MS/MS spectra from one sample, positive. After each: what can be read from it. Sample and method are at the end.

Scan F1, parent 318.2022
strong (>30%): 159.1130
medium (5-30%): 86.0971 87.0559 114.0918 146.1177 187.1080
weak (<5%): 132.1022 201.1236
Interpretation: Likely formula C14H27N3O5 ([M+H]+, ion C14H28N3O5+). tR 2.1 min.
Possible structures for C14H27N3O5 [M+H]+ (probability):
- Ser-Val-Leu, CC(C)CC(NC(=O)C(NC(=O)C(N)CO)C(C)C)C(=O)O (25%)
- Ser-Val-Ile, CCC(C)C(NC(=O)C(NC(=O)C(N)CO)C(C)C)C(=O)O (12%)
- other (63%)

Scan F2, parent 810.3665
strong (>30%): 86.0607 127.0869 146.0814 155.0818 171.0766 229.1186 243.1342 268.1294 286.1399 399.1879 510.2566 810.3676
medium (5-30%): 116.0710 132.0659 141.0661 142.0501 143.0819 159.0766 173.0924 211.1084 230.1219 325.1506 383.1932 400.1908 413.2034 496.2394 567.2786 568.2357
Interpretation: Best ion formula, uncertain: C34H52N9O14+. A better scan would help confirm this. tR 2.1 min.

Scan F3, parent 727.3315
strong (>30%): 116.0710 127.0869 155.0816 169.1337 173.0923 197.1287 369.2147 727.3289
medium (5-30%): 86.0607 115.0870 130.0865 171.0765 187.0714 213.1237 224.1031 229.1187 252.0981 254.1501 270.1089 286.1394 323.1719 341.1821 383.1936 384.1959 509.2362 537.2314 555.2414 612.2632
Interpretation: Low-mass fragments fit 173.0923 C7H13N2O3+, 171.0765 C7H11N2O3+, 169.1337 C9H17N2O+, 155.0816 C7H11N2O2+, 127.0869 C6H11N2O+, 116.0710 C5H10NO2+, 115.0870 C5H11N2O+, 86.0607 C4H8NO+. tR 2.1 min.

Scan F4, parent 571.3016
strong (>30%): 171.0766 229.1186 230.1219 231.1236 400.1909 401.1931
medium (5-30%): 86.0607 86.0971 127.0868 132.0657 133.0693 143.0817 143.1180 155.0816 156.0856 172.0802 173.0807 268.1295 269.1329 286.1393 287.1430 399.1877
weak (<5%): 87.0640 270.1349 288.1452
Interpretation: Low-mass fragments fit 171.0766 C7H11N2O3+, 155.0816 C7H11N2O2+, 143.1180 C7H15N2O+, 143.0817 C6H11N2O2+, 132.0657 C5H10NO3+, 127.0868 C6H11N2O+, 86.0971 C5H12N+, 86.0607 C4H8NO+. tR 2.1 min.

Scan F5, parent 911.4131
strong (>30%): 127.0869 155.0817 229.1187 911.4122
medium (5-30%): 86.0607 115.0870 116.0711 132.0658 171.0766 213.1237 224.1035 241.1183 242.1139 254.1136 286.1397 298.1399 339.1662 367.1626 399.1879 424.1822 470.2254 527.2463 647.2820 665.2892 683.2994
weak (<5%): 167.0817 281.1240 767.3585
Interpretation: Low-mass fragments fit 171.0766 C7H11N2O3+, 155.0817 C7H11N2O2+, 132.0658 C5H10NO3+, 127.0869 C6H11N2O+, 116.0711 C5H10NO2+, 115.0870 C5H11N2O+, 86.0607 C4H8NO+. tR 2.1 min.

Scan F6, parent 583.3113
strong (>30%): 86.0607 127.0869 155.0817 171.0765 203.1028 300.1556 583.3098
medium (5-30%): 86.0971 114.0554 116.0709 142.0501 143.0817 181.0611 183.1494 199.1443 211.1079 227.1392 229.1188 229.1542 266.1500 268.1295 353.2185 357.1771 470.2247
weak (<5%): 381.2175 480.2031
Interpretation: Low-mass fragments fit 171.0765 C7H11N2O3+, 155.0817 C7H11N2O2+, 143.0817 C6H11N2O2+, 142.0501 C6H8NO3+, 127.0869 C6H11N2O+, 114.0554 C5H8NO2+, 86.0971 C5H12N+, 86.0607 C4H8NO+. tR 2.1 min.

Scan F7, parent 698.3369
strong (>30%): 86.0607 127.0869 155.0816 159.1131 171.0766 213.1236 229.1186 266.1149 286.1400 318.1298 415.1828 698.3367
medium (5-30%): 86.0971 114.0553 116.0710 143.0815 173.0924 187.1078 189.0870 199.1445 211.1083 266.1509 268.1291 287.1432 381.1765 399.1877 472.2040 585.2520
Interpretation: Low-mass fragments fit 171.0766 C7H11N2O3+, 159.1131 C7H15N2O2+, 155.0816 C7H11N2O2+, 143.0815 C6H11N2O2+, 127.0869 C6H11N2O+, 116.0710 C5H10NO2+, 86.0971 C5H12N+, 86.0607 C4H8NO+. tR 2.0 min.

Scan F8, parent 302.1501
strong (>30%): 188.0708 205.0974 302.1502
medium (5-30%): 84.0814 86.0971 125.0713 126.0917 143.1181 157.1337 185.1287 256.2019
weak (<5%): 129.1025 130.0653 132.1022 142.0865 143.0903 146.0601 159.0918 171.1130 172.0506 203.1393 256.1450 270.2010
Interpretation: [M+H]+ of C16H19N3O3; a weak lead is prolyltryptophan, O=C(O)C(Cc1c[nH]c2ccccc12)NC(=O)C1CCCN1 or something close to it. Likely class: Carboxylic acids and derivatives. tR 2.1 min.
Possible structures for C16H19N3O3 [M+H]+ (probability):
- prolyltryptophan, O=C(O)C(Cc1c[nH]c2ccccc12)NC(=O)C1CCCN1 (64%)
- other (36%)

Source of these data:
Source: Alteromonas
MS platform: Q Exactive
Medium: iron-supplemented medium
Extract: PPL SPE, acidified to pH 2
Genotype: wild type
Dataset: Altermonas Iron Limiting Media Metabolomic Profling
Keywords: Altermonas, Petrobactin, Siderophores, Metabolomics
